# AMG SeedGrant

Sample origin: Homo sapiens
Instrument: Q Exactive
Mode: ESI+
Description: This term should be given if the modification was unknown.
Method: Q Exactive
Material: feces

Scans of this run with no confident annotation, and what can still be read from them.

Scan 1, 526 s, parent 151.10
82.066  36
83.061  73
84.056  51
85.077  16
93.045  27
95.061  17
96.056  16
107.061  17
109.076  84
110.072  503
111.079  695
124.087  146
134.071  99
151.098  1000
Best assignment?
Low-mass fragments fit 109.076 C6H9N2+, 83.061 C4H7N2+, 82.066 C5H8N+.

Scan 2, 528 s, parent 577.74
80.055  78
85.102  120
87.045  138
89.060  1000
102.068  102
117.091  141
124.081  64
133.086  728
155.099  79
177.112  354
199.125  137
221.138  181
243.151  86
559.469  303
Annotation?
Low-mass fragments fit 89.060 C4H9O2+, 87.045 C4H7O2+, 85.102 C6H13+. Often a marker: 89.060 (polyethylene glycol unit); isomers are possible.

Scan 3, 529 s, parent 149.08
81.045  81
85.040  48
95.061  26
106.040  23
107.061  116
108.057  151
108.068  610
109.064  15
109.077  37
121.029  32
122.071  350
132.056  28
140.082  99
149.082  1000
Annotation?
Low-mass fragments fit 81.045 C4H5N2+.

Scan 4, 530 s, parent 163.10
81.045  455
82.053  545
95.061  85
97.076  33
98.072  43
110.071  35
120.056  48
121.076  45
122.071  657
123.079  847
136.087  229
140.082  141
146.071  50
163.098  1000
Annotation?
The ion at 82.053 would be the monomer if this is a proton-bound dimer. Low-mass fragments fit 95.061 C5H7N2+, 81.045 C4H5N2+.

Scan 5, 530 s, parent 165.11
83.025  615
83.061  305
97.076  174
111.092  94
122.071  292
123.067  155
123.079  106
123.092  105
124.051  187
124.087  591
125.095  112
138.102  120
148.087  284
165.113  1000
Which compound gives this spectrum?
Low-mass fragments fit 111.092 C6H11N2+, 97.076 C5H9N2+, 83.061 C4H7N2+.

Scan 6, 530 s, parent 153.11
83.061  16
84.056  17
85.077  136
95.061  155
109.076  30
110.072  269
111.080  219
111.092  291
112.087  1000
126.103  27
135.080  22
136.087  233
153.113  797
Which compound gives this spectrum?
Low-mass fragments fit 85.077 C4H9N2+.

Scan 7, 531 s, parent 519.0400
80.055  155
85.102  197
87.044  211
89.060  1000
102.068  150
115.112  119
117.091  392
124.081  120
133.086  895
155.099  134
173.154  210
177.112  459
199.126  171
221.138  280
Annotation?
Low-mass fragments fit 117.091 C6H13O2+, 89.060 C4H9O2+, 87.044 C4H7O2+. Often a marker: 89.060 (polyethylene glycol unit); isomers are possible.

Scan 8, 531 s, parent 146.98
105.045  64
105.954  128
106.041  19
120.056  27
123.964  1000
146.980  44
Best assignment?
Reads as magnesium adduct ion (MgC2H4N2O2Cl+).

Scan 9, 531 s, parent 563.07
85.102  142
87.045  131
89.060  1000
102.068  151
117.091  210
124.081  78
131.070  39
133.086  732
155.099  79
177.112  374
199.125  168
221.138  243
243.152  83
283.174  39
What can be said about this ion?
Low-mass fragments fit 117.091 C6H13O2+, 89.060 C4H9O2+, 85.102 C6H13+. Often a marker: 89.060 (polyethylene glycol unit); isomers are possible.

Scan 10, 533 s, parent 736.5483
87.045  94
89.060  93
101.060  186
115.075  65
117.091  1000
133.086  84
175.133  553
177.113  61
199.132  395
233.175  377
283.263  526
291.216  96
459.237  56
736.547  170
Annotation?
Low-mass fragments fit 117.091 C6H13O2+, 101.060 C5H9O2+, 87.045 C4H7O2+.

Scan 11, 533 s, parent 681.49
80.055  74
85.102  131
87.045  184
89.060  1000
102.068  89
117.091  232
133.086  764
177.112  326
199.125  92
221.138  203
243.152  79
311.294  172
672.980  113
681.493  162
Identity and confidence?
Low-mass fragments fit 117.091 C6H13O2+, 89.060 C4H9O2+, 87.045 C4H7O2+. Often a marker: 89.060 (polyethylene glycol unit); isomers are possible.

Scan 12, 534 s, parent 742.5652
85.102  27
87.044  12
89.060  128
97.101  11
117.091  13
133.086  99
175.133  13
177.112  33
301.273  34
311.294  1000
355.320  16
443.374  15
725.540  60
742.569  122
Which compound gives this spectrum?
Low-mass fragments fit 89.060 C4H9O2+.

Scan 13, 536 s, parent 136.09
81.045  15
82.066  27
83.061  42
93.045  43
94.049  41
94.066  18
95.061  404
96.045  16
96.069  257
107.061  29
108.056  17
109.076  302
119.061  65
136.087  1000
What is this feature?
No annotation.

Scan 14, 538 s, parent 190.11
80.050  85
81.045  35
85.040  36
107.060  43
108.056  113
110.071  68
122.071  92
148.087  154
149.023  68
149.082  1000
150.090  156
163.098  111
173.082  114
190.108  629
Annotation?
Low-mass fragments fit 148.087 C8H10N3+, 110.071 C5H8N3+.

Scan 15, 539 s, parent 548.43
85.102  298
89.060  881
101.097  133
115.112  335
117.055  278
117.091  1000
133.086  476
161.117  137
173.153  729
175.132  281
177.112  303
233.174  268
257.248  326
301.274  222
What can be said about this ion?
Low-mass fragments fit 117.091 C6H13O2+, 115.112 C7H15O+, 89.060 C4H9O2+. Often a marker: 89.060 (polyethylene glycol unit); isomers are possible.
